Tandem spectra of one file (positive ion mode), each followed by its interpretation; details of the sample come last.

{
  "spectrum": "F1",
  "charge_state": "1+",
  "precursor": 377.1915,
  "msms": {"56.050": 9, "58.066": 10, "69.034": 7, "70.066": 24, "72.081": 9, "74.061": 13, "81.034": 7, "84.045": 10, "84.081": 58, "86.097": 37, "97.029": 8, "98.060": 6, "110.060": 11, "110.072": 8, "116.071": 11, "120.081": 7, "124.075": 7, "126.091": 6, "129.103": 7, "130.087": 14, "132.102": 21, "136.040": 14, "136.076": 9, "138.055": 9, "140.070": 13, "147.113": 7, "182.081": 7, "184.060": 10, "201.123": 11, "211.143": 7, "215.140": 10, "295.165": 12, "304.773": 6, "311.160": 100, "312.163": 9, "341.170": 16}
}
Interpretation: Tentative composition C16H29N2O8+. This scan alone may not settle the call. (p = 0.71). Observed at 37 s.

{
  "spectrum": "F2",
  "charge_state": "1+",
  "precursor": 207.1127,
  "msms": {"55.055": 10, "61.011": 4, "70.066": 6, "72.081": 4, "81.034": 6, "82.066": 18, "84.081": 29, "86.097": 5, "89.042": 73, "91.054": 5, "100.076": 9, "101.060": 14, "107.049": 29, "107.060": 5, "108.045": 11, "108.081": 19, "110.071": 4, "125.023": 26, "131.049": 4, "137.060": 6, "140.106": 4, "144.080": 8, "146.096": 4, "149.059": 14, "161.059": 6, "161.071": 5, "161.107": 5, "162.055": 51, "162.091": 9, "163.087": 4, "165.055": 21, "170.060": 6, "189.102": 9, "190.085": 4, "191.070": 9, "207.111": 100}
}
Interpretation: Losses from the precursor: H2O to 189.102, CH3NO to 162.091, C2H7N to 162.055. Fragments with one fitting formula: 108.081 C7H10N+, 107.049 C7H7O+, 84.081 C5H10N+. Commonly read as 84.081 (lysine or pipecolate immonium), though other structures fit. Formula: undetermined. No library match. Observed at 36 s.

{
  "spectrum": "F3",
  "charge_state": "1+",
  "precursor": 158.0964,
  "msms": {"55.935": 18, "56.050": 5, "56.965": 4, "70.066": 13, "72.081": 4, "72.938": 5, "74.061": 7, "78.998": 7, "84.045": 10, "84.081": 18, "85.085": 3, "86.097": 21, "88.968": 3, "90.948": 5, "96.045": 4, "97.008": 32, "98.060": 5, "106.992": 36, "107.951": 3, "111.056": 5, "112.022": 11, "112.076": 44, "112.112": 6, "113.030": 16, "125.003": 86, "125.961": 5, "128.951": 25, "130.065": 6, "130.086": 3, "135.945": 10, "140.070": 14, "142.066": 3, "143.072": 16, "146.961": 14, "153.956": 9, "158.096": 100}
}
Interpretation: Tentative composition C11H12N+. This ion alone may not settle the call. Observed at 39 s.

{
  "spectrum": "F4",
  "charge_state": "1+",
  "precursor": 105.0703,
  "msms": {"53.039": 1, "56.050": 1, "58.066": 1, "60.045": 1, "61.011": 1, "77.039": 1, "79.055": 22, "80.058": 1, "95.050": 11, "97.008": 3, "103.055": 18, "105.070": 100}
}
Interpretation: Ion formula C8H9+; adduct and structure open. Observed at 39 s.

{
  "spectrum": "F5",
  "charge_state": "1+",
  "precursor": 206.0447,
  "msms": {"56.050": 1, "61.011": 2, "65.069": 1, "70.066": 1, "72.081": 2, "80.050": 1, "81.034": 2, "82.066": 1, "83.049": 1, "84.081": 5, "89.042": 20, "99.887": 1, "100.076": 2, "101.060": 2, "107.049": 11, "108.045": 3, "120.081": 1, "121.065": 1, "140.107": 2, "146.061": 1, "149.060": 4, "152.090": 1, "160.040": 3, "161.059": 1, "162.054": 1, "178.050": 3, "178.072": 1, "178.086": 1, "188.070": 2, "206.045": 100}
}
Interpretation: Losses from the precursor: CO to 178.050, CH2O2 to 160.040. Tentative composition C10H8NO4+. This scan alone may not settle the call. Observed at 37 s.

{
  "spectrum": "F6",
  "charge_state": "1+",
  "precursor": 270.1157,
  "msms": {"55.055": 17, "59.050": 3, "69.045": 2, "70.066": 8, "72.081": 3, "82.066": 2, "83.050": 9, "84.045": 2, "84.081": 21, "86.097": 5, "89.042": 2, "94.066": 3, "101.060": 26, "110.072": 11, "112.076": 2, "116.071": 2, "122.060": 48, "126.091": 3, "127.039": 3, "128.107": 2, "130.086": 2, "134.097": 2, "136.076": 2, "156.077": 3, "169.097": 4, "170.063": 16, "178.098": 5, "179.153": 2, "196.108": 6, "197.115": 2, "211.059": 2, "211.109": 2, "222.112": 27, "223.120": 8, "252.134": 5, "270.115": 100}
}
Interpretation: Losses from the precursor: CH4S to 222.112. Candidate ion formulas, none certain: C13H20NO3S+ 0.74. If right, neutral C13H19NO3S, [M+H]+. Assuming C13H20NO3S+: fragments: 222.112 C12H16NO3+, 122.060 C7H8NO+, 101.060 C5H9O2+, 84.081 C5H10N+. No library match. Observed at 35 s.

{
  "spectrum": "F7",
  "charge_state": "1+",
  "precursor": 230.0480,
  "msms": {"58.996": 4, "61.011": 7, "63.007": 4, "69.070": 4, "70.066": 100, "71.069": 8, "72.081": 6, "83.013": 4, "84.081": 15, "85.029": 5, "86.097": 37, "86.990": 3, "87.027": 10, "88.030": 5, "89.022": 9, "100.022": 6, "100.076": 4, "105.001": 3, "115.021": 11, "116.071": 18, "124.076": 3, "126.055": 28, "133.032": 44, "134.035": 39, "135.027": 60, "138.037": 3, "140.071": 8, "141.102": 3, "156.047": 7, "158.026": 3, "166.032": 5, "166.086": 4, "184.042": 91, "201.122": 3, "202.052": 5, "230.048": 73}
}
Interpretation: Losses from the precursor: CH2O2 to 184.042. Tentative composition C9H12NO4S+. This scan alone may not settle the call. (p = 0.76). Observed at 36 s.

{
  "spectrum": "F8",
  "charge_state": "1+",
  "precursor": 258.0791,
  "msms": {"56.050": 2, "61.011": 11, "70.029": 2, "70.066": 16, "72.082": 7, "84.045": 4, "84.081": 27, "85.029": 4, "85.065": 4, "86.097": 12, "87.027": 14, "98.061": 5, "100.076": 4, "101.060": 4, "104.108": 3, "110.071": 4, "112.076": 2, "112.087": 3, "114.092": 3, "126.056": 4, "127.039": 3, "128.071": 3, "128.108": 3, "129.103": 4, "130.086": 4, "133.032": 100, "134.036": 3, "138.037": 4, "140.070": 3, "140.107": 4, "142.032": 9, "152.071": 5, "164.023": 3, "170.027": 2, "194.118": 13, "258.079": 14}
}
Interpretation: Fragments with one fitting formula: 86.097 C5H12N+, 84.081 C5H10N+, 70.066 C4H8N+. Commonly read as 84.081 (lysine or pipecolate immonium), 70.066 (proline immonium), though other structures fit. Candidate ion formulas, none certain: C11H16NO4S+ 0.71. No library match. Observed at 37 s.

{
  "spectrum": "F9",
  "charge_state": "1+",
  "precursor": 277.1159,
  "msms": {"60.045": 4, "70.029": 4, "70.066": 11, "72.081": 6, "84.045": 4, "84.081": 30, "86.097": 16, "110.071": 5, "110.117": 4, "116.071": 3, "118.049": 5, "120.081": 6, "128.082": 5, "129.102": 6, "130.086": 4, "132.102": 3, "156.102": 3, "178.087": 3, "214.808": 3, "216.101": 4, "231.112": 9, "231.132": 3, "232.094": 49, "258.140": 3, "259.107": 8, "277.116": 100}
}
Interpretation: Losses from the precursor: H2O to 259.107, CH3NO to 232.094, CH2O2 to 231.112. Ion C12H18N2NaO4+, likely [M+Na]+ of C12H18N2O4; structure open. Likely class: Carboxylic acids and derivatives. This scan alone may not settle the call. (p = 0.82). Observed at 39 s.

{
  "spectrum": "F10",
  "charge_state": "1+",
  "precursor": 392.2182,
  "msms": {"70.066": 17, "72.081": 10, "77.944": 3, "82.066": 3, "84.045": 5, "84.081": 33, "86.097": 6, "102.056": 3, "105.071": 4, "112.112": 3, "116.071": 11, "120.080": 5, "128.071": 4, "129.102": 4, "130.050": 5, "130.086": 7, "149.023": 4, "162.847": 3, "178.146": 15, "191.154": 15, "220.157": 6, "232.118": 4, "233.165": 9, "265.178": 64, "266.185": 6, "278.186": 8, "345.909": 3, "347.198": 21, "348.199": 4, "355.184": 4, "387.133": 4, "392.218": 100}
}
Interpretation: Losses from the precursor: CH3NO to 347.198. Fragments with one fitting formula: 116.071 C5H10NO2+, 84.081 C5H10N+, 70.066 C4H8N+. Commonly read as 84.081 (lysine or pipecolate immonium), 70.066 (proline immonium), though other structures fit. Formula: undetermined. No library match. Observed at 36 s.

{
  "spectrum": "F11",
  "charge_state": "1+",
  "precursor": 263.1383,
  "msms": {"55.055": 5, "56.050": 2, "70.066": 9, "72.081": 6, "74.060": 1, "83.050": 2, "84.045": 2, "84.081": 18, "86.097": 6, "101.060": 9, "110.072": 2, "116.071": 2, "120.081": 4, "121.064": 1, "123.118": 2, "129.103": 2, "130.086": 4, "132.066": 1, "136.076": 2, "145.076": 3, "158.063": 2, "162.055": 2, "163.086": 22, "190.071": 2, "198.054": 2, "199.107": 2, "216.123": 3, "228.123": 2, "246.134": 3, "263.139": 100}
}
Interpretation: Ion formula C14H19N2O3+; adduct and structure open. This scan alone may not settle the call. (p = 0.94). Observed at 35 s.

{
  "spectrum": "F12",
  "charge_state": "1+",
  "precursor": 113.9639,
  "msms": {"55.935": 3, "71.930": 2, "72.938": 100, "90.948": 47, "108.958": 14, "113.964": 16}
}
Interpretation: Reads as iron adduct ion (FeC2H4NO+). (p = 0.97). Observed at 38 s.

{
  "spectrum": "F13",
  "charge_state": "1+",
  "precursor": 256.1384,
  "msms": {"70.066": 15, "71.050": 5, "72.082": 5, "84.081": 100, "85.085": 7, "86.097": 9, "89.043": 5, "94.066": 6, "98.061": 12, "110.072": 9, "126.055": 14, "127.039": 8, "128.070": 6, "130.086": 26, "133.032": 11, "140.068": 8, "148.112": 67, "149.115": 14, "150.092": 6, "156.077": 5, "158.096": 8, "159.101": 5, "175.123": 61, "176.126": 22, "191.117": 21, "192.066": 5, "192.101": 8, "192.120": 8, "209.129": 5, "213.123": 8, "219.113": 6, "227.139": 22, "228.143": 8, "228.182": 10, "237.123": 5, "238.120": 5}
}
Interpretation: Fragments with one fitting formula: 148.112 C10H14N+, 130.086 C6H12NO2+, 84.081 C5H10N+. Commonly read as 84.081 (lysine or pipecolate immonium), though other structures fit. Formula: undetermined. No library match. Observed at 41 s.

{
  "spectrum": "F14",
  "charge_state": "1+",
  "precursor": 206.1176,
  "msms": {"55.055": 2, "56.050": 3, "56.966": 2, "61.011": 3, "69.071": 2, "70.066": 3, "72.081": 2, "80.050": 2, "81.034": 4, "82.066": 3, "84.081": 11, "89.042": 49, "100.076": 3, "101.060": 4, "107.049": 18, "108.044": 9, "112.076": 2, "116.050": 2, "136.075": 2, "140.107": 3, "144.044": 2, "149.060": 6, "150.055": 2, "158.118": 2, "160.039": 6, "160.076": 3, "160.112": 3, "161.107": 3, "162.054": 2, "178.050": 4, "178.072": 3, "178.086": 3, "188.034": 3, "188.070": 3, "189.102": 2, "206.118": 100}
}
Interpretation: Ion formula C12H16NO2+; adduct and structure open. This scan alone may not settle the call. Observed at 36 s.

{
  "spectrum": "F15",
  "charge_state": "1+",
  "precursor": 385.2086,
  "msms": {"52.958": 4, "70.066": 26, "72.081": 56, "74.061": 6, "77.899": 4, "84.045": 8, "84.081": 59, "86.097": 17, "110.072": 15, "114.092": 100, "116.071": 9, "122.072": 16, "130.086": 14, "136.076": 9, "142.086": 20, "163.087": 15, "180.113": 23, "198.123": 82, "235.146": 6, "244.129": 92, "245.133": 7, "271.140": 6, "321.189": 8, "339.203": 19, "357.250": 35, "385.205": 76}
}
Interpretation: Fragments with one fitting formula: 114.092 C6H12NO+, 84.081 C5H10N+, 72.081 C4H10N+. Commonly read as 84.081 (lysine or pipecolate immonium), though other structures fit. Candidate ion formulas, none certain: C17H29N4O6+ 0.19. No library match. Observed at 38 s.

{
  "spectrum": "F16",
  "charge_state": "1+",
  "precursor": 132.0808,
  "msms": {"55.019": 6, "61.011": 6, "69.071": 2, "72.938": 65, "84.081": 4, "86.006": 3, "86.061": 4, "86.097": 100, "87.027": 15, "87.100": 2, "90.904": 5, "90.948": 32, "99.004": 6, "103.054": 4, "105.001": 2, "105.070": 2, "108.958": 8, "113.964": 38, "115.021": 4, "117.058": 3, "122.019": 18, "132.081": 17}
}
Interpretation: Tentative composition C9H10N+. Much of the strong signal is not assigned to this ion. Observed at 40 s.

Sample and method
Species: Rattus norvegicus
Instrument: Q Exactive
Strain: Sprague Dawley
Material: feces
Treatment: control diet
Method: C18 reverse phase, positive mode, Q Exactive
Time: time point 1
Extract: methanol-water methanol-water (1:1)
Latitude and longitude as deposited: 42.06 N, 87.67 W
Project: ONR Primary - Stool and Plasma
